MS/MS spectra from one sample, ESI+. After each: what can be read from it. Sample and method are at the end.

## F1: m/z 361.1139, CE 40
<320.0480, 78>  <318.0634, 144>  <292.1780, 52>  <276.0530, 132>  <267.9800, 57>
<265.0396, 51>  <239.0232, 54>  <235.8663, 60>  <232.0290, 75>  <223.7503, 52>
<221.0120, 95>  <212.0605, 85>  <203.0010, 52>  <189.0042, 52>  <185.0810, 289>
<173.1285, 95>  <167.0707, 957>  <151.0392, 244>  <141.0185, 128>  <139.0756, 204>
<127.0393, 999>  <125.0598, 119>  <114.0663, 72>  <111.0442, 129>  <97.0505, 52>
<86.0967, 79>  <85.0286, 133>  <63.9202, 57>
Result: Neutral losses: C6H8O6 to 185.0810. By mass alone: 167.0707 C9H11O3+, 141.0185 C6H5O4+, 139.0756 C8H11O2+, 127.0393 C6H7O3+, 125.0598 C7H9O2+, 114.0663 C4H8N3O+, 111.0442 C6H7O2+, 86.0967 C5H12N+, 85.0286 C4H5O2+.

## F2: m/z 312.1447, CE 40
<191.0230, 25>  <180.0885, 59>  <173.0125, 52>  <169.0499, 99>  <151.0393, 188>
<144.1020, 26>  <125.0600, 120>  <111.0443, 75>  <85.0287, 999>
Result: Ion formula probably C15H22NO6+. Confidence 0.71.
Annotated peaks: 85.0287 C4H5O2+ | 111.0443 C6H7O2+ | 125.0600 C7H9O2+ | 151.0393 C8H7O3+ | 169.0499 C8H9O4+

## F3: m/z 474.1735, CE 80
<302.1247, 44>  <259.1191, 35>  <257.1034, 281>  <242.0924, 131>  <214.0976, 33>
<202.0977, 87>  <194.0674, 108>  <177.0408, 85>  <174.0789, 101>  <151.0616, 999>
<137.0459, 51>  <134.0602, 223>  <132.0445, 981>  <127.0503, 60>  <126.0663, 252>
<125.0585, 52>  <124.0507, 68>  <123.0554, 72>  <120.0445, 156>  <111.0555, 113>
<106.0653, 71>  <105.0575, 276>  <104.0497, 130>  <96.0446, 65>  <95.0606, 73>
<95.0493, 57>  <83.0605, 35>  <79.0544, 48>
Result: Ion formula probably C20H24N7O7+. Confidence 0.66.
Chance of each structure for C20H23N7O7 [M+H]+: Folinic acid, Nc1nc(=O)c2c([nH]1)NCC(CNc1ccc(C(=O)NC(CCC(=O)O)C(=O)O)cc1)N2C=O 0.24 | CN1C(=O)c2nc(N)nc(=O)n2CC1CNc1ccc(C(=O)NC(CCC(=O)O)C(=O)O)cc1 0.11 | N=c1nc(O)c2c([nH]1)N=CC(CNc1ccc(C(=O)NC(CCC(=O)O)C(=O)O)cc1)N2CO 0.07 | other 0.58
Annotated peaks: 79.0544 C6H7+ | 95.0493 C6H7O+ | 95.0606 C5H7N2+ | 96.0446 C5H6NO+ | 104.0497 C7H6N+ | 105.0575 C7H7N+• | 106.0653 C7H8N+ | 111.0555 C5H7N2O+ | 120.0445 C7H6NO+ | 123.0554 C6H7N2O+ | 124.0507 C5H6N3O+ | 126.0663 C5H8N3O+ | 127.0503 C5H7N2O2+ | 132.0445 C8H6NO+ | 134.0602 C8H8NO+ | 137.0459 C5H5N4O+ | 151.0616 C6H7N4O+ | 174.0789 C10H10N2O+• | 177.0408 C7H5N4O2+ | 194.0674 C7H8N5O2+ | 202.0977 C11H12N3O+ | 242.0924 C13H12N3O2+ | 257.1034 C13H13N4O2+

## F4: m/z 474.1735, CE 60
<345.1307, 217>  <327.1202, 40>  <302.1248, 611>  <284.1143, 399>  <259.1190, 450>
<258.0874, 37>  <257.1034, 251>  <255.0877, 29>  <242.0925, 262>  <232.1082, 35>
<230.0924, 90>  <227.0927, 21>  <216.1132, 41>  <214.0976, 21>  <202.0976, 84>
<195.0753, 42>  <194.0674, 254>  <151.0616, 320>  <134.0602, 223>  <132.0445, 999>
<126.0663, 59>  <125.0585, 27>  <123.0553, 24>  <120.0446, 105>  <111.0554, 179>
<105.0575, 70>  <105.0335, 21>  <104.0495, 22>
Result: Tentatively Folinic acid, Nc1nc(=O)c2c([nH]1)NCC(CNc1ccc(C(=O)NC(CCC(=O)O)C(=O)O)cc1)N2C=O (C20H23N7O7, [M+H]+). Confidence 0.67.
Chance of each structure for C20H23N7O7 [M+H]+: Folinic acid, Nc1nc(=O)c2c([nH]1)NCC(CNc1ccc(C(=O)NC(CCC(=O)O)C(=O)O)cc1)N2C=O 0.67 | other 0.33
Annotated peaks: 111.0554 C5H7N2O+ | 120.0446 C7H6NO+ | 126.0663 C5H8N3O+ | 132.0445 C8H6NO+ | 134.0602 C8H8NO+ | 151.0616 C6H7N4O+ | 194.0674 C7H8N5O2+ | 202.0976 C11H12N3O+ | 216.1132 C12H14N3O+ | 230.0924 C12H12N3O2+ | 242.0925 C13H12N3O2+ | 257.1034 C13H13N4O2+ | 345.1307 C15H17N6O4+

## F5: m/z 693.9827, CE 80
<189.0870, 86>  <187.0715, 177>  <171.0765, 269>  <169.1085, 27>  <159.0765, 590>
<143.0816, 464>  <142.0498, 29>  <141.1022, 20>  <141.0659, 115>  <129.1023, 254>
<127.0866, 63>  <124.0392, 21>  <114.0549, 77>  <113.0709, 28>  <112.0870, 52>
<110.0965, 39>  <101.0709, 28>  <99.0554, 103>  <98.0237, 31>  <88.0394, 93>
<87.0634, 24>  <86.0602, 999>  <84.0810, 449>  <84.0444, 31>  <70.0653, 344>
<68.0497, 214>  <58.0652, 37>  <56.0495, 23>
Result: By mass alone: 171.0765 C7H11N2O3+, 159.0765 C6H11N2O3+, 143.0816 C6H11N2O2+, 141.0659 C6H9N2O2+, 129.1023 C6H13N2O+, 127.0866 C6H11N2O+, 114.0549 C5H8NO2+, 112.0870 C5H10N3+, 99.0554 C4H7N2O+, 88.0394 C3H6NO2+, 86.0602 C4H8NO+, 84.0810 C5H10N+, 70.0653 C4H8N+, 68.0497 C4H6N+.

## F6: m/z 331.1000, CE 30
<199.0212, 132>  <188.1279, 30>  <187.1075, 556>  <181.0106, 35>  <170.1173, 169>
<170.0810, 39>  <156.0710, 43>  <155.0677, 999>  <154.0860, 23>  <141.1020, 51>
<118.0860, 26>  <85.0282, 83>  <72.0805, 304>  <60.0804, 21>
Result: Neutral losses: C6H8O6 to 155.0677. By mass alone: 141.1020 C7H13N2O+, 85.0282 C4H5O2+, 72.0805 C4H10N+. Tentative formulas, best first: C10H15N6O7+ (score 0.48, explains 70%).

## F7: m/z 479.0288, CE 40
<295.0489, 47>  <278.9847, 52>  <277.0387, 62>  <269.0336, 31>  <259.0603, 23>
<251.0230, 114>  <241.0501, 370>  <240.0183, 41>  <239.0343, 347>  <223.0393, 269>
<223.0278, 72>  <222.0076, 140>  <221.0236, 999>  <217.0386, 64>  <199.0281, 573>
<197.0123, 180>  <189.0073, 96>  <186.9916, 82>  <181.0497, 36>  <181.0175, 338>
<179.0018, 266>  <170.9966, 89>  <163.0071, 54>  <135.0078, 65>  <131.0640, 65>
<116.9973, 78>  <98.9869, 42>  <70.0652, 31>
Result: Ion formula probably C20H15O12S+. Confidence 0.56.
Annotated peaks: 163.0071 C5H7O4S+ | 179.0018 C5H7O5S+ | 241.0501 C14H9O4+

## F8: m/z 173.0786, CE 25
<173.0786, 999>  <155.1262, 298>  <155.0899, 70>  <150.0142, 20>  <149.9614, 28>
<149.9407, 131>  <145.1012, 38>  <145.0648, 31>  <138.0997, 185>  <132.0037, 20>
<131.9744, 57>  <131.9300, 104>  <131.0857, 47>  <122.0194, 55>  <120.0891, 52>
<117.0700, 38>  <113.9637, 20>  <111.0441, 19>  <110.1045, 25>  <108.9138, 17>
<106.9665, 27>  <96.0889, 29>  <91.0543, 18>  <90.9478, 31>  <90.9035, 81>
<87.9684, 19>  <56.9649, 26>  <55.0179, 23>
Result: Ion formula probably C6H14NaO4+. The call may need more than this one scan.

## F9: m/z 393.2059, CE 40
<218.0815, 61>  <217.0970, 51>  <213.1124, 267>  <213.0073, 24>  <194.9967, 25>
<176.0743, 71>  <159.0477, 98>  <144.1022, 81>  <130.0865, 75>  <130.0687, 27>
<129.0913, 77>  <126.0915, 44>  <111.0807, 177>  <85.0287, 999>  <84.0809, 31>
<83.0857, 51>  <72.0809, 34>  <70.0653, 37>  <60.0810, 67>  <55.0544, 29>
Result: By mass alone: 144.1022 C7H14NO2+, 130.0865 C6H12NO2+, 129.0913 C7H13O2+, 111.0807 C7H11O+, 85.0287 C4H5O2+, 83.0857 C6H11+, 60.0810 C3H10N+. Tentative formulas, best first: C17H33N2O6S+ (score 0.24, explains 86%).

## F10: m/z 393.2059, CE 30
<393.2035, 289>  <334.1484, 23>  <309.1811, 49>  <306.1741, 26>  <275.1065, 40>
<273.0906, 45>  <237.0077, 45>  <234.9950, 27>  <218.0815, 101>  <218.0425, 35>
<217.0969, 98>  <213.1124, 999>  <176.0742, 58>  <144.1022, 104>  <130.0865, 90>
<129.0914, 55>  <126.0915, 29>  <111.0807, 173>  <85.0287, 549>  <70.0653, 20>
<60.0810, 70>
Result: By mass alone: 144.1022 C7H14NO2+, 130.0865 C6H12NO2+, 129.0914 C7H13O2+, 111.0807 C7H11O+, 85.0287 C4H5O2+, 60.0810 C3H10N+. Tentative formulas, best first: C17H33N2O6S+ (score 0.20, explains 74%).

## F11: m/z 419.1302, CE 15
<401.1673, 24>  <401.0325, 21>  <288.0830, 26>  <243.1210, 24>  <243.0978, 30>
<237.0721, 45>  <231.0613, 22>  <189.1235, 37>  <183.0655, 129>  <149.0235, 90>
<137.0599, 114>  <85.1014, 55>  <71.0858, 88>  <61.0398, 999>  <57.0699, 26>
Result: By mass alone: 137.0599 C8H9O2+, 85.1014 C6H13+, 71.0858 C5H11+.

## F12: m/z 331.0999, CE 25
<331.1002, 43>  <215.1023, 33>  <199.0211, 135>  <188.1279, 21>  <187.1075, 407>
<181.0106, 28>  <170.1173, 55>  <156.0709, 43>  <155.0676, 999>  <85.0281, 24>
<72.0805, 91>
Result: Neutral losses: C6H8O6 to 155.0676. By mass alone: 72.0805 C4H10N+.

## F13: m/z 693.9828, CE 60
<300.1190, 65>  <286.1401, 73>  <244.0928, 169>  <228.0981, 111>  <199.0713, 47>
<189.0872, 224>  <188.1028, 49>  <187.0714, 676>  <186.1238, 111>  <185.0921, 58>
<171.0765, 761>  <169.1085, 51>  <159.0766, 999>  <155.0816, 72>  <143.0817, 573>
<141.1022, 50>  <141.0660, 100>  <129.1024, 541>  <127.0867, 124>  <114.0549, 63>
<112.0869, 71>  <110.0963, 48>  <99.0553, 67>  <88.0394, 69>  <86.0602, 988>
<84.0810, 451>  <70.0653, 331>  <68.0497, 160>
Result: By mass alone: 171.0765 C7H11N2O3+, 169.1085 C7H13N4O+, 159.0766 C6H11N2O3+, 155.0816 C7H11N2O2+, 143.0817 C6H11N2O2+, 141.0660 C6H9N2O2+, 129.1024 C6H13N2O+, 127.0867 C6H11N2O+, 114.0549 C5H8NO2+, 112.0869 C5H10N3+, 99.0553 C4H7N2O+, 88.0394 C3H6NO2+, 86.0602 C4H8NO+, 84.0810 C5H10N+, 70.0653 C4H8N+, 68.0497 C4H6N+.

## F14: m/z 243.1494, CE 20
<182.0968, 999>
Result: Likely formula C15H18N2O ([M+H]+, ion C15H19N2O+). Confidence 0.86.
Chance of each structure for C15H18N2O [M+H]+: 2-(1-phenyl-1-pyridin-2-ylethoxy)ethanamine, CC(OCCN)(c1ccccc1)c1ccccn1 0.10 | other 0.90
Annotated peaks: 182.0968 C13H12N+ (C2H7NO lost)

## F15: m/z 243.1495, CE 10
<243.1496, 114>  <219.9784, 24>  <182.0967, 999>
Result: Likely formula C15H18N2O ([M+H]+, ion C15H19N2O+). Confidence 0.86.
Chance of each structure for C15H18N2O [M+H]+: 2-(1-phenyl-1-pyridin-2-ylethoxy)ethanamine, CC(OCCN)(c1ccccc1)c1ccccn1 0.10 | other 0.90
Annotated peaks: 182.0967 C13H12N+ (C2H7NO lost) | 243.1496 C15H19N2O+ precursor

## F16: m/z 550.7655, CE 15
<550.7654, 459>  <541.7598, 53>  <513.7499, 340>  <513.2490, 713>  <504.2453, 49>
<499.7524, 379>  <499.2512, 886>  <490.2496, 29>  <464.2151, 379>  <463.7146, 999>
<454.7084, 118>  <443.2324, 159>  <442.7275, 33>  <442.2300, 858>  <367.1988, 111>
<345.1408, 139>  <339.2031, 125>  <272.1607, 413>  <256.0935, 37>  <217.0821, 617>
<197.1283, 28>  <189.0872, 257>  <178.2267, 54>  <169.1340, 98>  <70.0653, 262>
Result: By mass alone: 169.1340 C9H17N2O+, 70.0653 C4H8N+.

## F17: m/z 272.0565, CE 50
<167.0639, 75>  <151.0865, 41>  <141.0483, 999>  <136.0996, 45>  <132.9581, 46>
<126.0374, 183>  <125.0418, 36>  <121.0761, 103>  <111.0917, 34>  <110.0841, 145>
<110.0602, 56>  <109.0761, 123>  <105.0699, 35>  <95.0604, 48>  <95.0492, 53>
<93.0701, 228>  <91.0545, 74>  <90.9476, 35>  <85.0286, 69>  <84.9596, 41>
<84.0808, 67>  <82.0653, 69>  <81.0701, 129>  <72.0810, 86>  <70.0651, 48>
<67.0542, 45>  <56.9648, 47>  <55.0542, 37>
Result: By mass alone: 109.0761 C6H9N2+, 91.0545 C7H7+, 85.0286 C4H5O2+.

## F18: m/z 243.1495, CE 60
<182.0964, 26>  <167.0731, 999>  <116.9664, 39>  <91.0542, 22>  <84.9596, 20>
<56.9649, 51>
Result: Ion formula probably C15H19N2O+. Confidence 0.68.
Chance of each structure for C15H18N2O [M+H]+: 2-(1-phenyl-1-pyridin-2-ylethoxy)ethanamine, CC(OCCN)(c1ccccc1)c1ccccn1 0.30 | other 0.70
Annotated peaks: 167.0731 C12H9N+•

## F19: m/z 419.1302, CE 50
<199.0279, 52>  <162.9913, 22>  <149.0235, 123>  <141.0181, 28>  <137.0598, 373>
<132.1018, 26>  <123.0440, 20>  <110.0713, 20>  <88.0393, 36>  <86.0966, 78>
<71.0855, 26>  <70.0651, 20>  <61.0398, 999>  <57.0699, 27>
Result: Tentative formulas, best first: C16H23N2O11+ (score 0.77, explains 83%). The first would be C16H22N2O11 as [M+H]+. Assuming C16H23N2O11+: peaks explained: 149.0235 C8H5O3+, 137.0598 C8H9O2+, 86.0966 C5H12N+.

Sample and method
Source given for the study: Homo sapiens
Data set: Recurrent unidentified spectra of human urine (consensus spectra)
